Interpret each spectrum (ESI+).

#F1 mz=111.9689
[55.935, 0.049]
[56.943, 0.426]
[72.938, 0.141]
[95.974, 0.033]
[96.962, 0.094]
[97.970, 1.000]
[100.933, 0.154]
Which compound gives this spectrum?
Reads as inorganic or metal-containing ion.

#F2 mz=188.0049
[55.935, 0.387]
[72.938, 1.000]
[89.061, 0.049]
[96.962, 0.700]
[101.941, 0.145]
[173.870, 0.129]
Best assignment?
Reads as inorganic or metal-containing ion.

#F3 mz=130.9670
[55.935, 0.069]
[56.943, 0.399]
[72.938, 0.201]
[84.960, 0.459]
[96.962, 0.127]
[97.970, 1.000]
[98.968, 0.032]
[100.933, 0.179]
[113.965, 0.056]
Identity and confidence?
Reads as inorganic or metal-containing ion.

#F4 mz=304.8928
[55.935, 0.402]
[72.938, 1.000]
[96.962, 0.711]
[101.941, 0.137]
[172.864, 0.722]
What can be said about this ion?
Reads as inorganic or metal-containing ion.

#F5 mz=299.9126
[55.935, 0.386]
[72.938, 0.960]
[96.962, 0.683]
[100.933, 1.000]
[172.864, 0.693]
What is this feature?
Reads as inorganic or metal-containing ion.

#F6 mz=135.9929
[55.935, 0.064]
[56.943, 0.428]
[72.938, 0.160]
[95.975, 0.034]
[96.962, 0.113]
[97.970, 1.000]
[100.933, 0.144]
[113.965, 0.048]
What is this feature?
Reads as inorganic or metal-containing ion.

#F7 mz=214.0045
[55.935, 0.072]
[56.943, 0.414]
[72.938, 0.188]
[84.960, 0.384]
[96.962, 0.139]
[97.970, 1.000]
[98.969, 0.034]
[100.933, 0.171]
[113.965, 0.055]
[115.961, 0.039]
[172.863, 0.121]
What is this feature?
Reads as inorganic or metal-containing ion.

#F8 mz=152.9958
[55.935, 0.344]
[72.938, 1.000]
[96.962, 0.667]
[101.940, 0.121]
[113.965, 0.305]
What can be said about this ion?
Reads as inorganic or metal-containing ion.

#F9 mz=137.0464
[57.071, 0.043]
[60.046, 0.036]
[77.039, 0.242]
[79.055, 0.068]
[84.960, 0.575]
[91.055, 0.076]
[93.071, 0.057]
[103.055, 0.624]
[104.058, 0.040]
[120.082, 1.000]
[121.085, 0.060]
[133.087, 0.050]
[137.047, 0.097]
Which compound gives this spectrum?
Ion formula probably C5H5N4O+. The call may need more than this one scan. Some main peaks are unassigned, so the spectrum may be mixed.

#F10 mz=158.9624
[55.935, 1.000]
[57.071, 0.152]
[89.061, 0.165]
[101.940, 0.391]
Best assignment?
Reads as inorganic or metal-containing ion.

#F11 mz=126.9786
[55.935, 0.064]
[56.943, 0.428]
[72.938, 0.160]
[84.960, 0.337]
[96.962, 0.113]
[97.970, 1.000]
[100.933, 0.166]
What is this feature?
Reads as inorganic or metal-containing ion.

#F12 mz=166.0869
[77.039, 0.242] <C6H5+ phenyl>
[79.055, 0.068] <C6H7+ (piece *c1ccccc1)>
[84.960, 0.575]
[91.055, 0.076] <C7H7+ benzyl/tropylium>
[93.071, 0.057] <C7H9+ (piece *Cc1ccccc1)>
[103.055, 0.624] <C8H7+ loss of CH5NO2>
[104.058, 0.040]
[120.082, 1.000] <C8H10N+ phenylalanine immonium>
[121.085, 0.060]
[137.047, 0.107] <C7H7NO2+•>
[166.087, 0.158] <C9H12NO2+ precursor>
What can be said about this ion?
Likely Phenylalanine, NC(Cc1ccccc1)C(=O)O (C9H11NO2, [M+H]+). Likely class: Carboxylic acids and derivatives.
Structure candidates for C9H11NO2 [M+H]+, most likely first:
  Phenylalanine, NC(Cc1ccccc1)C(=O)O 90%
  none of these 10%

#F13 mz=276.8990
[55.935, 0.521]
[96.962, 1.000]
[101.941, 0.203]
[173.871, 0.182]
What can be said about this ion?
Reads as inorganic or metal-containing ion.

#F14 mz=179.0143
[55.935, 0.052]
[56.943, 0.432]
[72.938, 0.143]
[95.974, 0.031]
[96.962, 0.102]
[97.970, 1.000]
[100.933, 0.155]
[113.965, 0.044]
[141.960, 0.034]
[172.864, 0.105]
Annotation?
Reads as inorganic or metal-containing ion.

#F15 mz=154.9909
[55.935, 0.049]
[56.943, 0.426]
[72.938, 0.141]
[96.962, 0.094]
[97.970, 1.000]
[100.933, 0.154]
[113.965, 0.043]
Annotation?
Reads as inorganic or metal-containing ion.

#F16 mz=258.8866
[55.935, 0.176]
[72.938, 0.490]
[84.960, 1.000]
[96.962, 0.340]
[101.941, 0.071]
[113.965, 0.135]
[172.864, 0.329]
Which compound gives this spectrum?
Reads as inorganic or metal-containing ion.

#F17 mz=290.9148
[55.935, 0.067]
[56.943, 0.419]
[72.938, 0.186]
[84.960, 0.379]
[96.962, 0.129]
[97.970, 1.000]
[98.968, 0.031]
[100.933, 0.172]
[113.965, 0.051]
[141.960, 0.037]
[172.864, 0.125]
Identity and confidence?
Reads as inorganic or metal-containing ion.

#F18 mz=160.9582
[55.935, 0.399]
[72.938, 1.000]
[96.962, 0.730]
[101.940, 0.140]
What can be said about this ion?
Reads as inorganic or metal-containing ion.

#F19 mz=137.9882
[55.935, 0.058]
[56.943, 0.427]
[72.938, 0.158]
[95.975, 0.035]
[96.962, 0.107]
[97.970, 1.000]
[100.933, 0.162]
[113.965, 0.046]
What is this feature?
Reads as inorganic or metal-containing ion.
